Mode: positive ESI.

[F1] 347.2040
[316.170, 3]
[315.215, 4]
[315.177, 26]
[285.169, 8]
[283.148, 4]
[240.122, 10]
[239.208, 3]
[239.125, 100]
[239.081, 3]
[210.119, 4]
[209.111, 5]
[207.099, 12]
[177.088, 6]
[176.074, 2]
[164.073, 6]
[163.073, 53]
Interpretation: [M+H]+ of C13H26N6O5; best candidate, uncertain: COCNc1nc(N(COC)COC)nc(N(COC)COC)n1. Likely class: Triazines. Observed at 2.4 min.
Chance of each structure for C13H26N6O5 [M+H]+: COCNc1nc(N(COC)COC)nc(N(COC)COC)n1 0.68; something else 0.32

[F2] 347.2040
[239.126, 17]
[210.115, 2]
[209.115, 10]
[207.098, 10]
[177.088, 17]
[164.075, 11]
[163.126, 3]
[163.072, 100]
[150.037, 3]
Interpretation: [M+H]+ of C13H26N6O5; best candidate, uncertain: COCNc1nc(N(COC)COC)nc(N(COC)COC)n1. Likely class: Triazines. Observed at 2.4 min.
Chance of each structure for C13H26N6O5 [M+H]+: COCNc1nc(N(COC)COC)nc(N(COC)COC)n1 0.69; something else 0.31

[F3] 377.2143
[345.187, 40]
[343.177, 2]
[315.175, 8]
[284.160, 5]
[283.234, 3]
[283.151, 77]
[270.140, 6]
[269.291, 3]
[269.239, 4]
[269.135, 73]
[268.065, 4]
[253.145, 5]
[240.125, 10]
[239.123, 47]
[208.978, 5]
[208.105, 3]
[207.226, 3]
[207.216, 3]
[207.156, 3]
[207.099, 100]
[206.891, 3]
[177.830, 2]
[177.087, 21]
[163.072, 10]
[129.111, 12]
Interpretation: Likely COCN(CO)c1nc(N(COC)COC)nc(N(COC)COC)n1 (C14H28N6O6, [M+H]+). Likely class: Organonitrogen compounds. Observed at 2.4 min.
Chance of each structure for C14H28N6O6 [M+H]+: COCN(CO)c1nc(N(COC)COC)nc(N(COC)COC)n1 0.77; COCN(COC)c1nc(N(COC)COC)nc(N(COC)OC)n1 0.05; something else 0.18

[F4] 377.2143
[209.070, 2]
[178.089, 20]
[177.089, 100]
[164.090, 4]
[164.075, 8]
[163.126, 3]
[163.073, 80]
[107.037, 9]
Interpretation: Likely COCN(CO)c1nc(N(COC)COC)nc(N(COC)COC)n1 or a close isomer (C14H28N6O6, [M+H]+). Observed at 2.4 min.
Chance of each structure for C14H28N6O6 [M+H]+: COCN(CO)c1nc(N(COC)COC)nc(N(COC)COC)n1 0.47; COCN(COC)c1nc(N(COC)COC)nc(N(COC)OC)n1 0.09; something else 0.44

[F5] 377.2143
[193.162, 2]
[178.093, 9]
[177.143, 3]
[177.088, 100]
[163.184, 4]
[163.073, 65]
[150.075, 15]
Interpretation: Likely COCN(CO)c1nc(N(COC)COC)nc(N(COC)COC)n1 (C14H28N6O6, [M+H]+). Observed at 2.4 min.
Chance of each structure for C14H28N6O6 [M+H]+: COCN(CO)c1nc(N(COC)COC)nc(N(COC)COC)n1 0.79; COCN(COC)c1nc(N(COC)COC)nc(N(COC)OC)n1 0.05; something else 0.16

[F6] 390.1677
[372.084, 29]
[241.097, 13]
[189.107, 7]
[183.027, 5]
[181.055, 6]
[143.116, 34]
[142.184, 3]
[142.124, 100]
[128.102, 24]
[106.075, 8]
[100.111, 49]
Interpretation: By mass alone: 142.124 C8H16NO+, 100.111 C6H14N+. Observed at 2.6 min.

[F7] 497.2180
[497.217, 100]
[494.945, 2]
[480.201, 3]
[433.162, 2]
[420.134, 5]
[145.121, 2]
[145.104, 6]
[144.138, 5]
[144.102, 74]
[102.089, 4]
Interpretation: Likely formula C29H28N4O4 ([M+H]+, ion C29H29N4O4+). Likely class: Indoles and derivatives. This scan alone may not settle the call. Observed at 2.6 min.
Chance of each structure for C29H28N4O4 [M+H]+: 4'-N-methyl-5'-hydroxystaurosporine, COC1C(N(C)C)C(O)C2OC1(C)n1c3ccccc3c3c4c(c5c6ccccc6n2c5c31)C(=O)NC4 0.12; COC1C(N(C)C)CC2OC1(C)n1c3ccccc3c3c4c(c5c6ccccc6n2c5c31)C(=O)NC4O (in silico) 0.03; something else 0.85

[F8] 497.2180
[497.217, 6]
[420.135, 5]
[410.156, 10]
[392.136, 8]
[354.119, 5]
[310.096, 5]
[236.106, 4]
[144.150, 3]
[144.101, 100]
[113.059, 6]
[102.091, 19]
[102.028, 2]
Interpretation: Likely formula C29H28N4O4 ([M+H]+, ion C29H29N4O4+). Likely class: Indoles and derivatives. Observed at 2.7 min.
Chance of each structure for C29H28N4O4 [M+H]+: 4'-N-methyl-5'-hydroxystaurosporine, COC1C(N(C)C)C(O)C2OC1(C)n1c3ccccc3c3c4c(c5c6ccccc6n2c5c31)C(=O)NC4 0.13; COC1C(N(C)C)CC2OC1(C)n1c3ccccc3c3c4c(c5c6ccccc6n2c5c31)C(=O)NC4O (in silico) 0.03; something else 0.84

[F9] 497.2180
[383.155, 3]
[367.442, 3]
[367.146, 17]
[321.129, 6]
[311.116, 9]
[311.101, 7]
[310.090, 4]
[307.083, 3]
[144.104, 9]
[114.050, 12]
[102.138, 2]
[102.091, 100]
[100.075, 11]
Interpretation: Likely formula C29H28N4O4 ([M+H]+, ion C29H29N4O4+). Likely class: Indoles and derivatives. This scan alone may not settle the call. Observed at 2.7 min.
Chance of each structure for C29H28N4O4 [M+H]+: 4'-N-methyl-5'-hydroxystaurosporine, COC1C(N(C)C)C(O)C2OC1(C)n1c3ccccc3c3c4c(c5c6ccccc6n2c5c31)C(=O)NC4 0.12; COC1C(N(C)C)CC2OC1(C)n1c3ccccc3c3c4c(c5c6ccccc6n2c5c31)C(=O)NC4O (in silico) 0.03; something else 0.85

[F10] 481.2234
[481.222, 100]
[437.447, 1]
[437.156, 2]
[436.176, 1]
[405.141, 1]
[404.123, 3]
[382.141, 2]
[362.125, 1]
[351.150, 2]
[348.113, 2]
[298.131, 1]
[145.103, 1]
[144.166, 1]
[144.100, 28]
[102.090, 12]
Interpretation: Likely formula C29H28N4O3 ([M+H]+, ion C29H29N4O3+). Likely class: Indoles and derivatives. Observed at 2.7 min.
Chance of each structure for C29H28N4O3 [M+H]+: N,N-Dimethylstaurosporine, COC1C(N(C)C)CC2OC1(C)n1c3ccccc3c3c4c(c5c6ccccc6n2c5c31)C(=O)NC4 0.52; something else 0.48

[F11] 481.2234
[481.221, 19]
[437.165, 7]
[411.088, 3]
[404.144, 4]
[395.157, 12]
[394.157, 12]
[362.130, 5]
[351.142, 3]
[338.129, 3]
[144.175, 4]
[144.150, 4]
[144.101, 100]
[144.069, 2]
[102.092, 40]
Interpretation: [M+H]+ of C29H28N4O3; best candidate, uncertain: N,N-Dimethylstaurosporine, COC1C(N(C)C)CC2OC1(C)n1c3ccccc3c3c4c(c5c6ccccc6n2c5c31)C(=O)NC4. Likely class: Indoles and derivatives. Observed at 2.7 min.
Chance of each structure for C29H28N4O3 [M+H]+: N,N-Dimethylstaurosporine, COC1C(N(C)C)CC2OC1(C)n1c3ccccc3c3c4c(c5c6ccccc6n2c5c31)C(=O)NC4 0.50; something else 0.50

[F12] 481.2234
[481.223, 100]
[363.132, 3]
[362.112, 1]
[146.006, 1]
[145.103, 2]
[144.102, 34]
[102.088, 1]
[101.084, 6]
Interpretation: Likely formula C29H28N4O3 ([M+H]+, ion C29H29N4O3+). Observed at 2.7 min.
Chance of each structure for C29H28N4O3 [M+H]+: N,N-Dimethylstaurosporine, COC1C(N(C)C)CC2OC1(C)n1c3ccccc3c3c4c(c5c6ccccc6n2c5c31)C(=O)NC4 0.47; CCNC1CC2OC(C)(C1OC)n1c3ccccc3c3c4c(c5c6ccccc6n2c5c31)C(=O)NC4 0.08; something else 0.45

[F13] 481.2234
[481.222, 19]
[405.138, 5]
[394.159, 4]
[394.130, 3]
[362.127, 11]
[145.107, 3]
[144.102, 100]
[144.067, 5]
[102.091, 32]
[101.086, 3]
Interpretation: [M+H]+ of C29H28N4O3; best candidate, uncertain: N,N-Dimethylstaurosporine, COC1C(N(C)C)CC2OC1(C)n1c3ccccc3c3c4c(c5c6ccccc6n2c5c31)C(=O)NC4. Likely class: Indoles and derivatives. Observed at 2.7 min.
Chance of each structure for C29H28N4O3 [M+H]+: N,N-Dimethylstaurosporine, COC1C(N(C)C)CC2OC1(C)n1c3ccccc3c3c4c(c5c6ccccc6n2c5c31)C(=O)NC4 0.52; something else 0.48

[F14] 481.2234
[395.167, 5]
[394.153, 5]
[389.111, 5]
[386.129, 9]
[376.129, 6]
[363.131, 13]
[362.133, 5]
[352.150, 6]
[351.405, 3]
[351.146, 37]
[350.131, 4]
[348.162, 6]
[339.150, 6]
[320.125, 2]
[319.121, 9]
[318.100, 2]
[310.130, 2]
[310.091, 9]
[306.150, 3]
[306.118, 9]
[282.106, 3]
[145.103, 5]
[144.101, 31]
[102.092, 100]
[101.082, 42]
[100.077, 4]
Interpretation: Ion formula probably C29H29N4O3+. Likely class: Indoles and derivatives. Observed at 2.7 min.
Chance of each structure for C29H28N4O3 [M+H]+: N,N-Dimethylstaurosporine, COC1C(N(C)C)CC2OC1(C)n1c3ccccc3c3c4c(c5c6ccccc6n2c5c31)C(=O)NC4 0.43; something else 0.57

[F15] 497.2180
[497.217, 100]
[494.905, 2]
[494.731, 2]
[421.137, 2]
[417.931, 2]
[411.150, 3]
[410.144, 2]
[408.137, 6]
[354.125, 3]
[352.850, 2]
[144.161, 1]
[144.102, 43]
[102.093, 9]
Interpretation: Likely formula C29H28N4O4 ([M+H]+, ion C29H29N4O4+). Likely class: Indoles and derivatives. Observed at 2.7 min.
Chance of each structure for C29H28N4O4 [M+H]+: 4'-N-methyl-5'-hydroxystaurosporine, COC1C(N(C)C)C(O)C2OC1(C)n1c3ccccc3c3c4c(c5c6ccccc6n2c5c31)C(=O)NC4 0.13; COC1C(N(C)C)CC2OC1(C)n1c3ccccc3c3c4c(c5c6ccccc6n2c5c31)C(=O)NC4O (in silico) 0.03; something else 0.84

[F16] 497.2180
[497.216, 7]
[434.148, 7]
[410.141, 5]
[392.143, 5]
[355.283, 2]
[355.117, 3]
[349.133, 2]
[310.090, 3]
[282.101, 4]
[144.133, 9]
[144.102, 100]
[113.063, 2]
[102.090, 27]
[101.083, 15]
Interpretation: Likely formula C29H28N4O4 ([M+H]+, ion C29H29N4O4+). Likely class: Indoles and derivatives. Observed at 2.7 min.
Chance of each structure for C29H28N4O4 [M+H]+: 4'-N-methyl-5'-hydroxystaurosporine, COC1C(N(C)C)C(O)C2OC1(C)n1c3ccccc3c3c4c(c5c6ccccc6n2c5c31)C(=O)NC4 0.13; COC1C(N(C)C)CC2OC1(C)n1c3ccccc3c3c4c(c5c6ccccc6n2c5c31)C(=O)NC4O (in silico) 0.03; something else 0.84

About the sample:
Organism or sample type: Salinispora arenicola
Acquired on: 6520 Quadrupole Time-of-Flight LC/MS
Study design: Twenty-one Salinispora strains were grown in A1 medium in triplicate and extracted with ethyl acetate after 7 and 12 days of culture. The study profiles chemical diversity (chemotyping) across species and strains, with medium blanks as controls.
This injection: strain: CNH_643; setting: isolation site: Sea of Cortez; medium: A1 medium; extract: ethyl acetate; time: day 12
Project: Salinispora chemotyping project
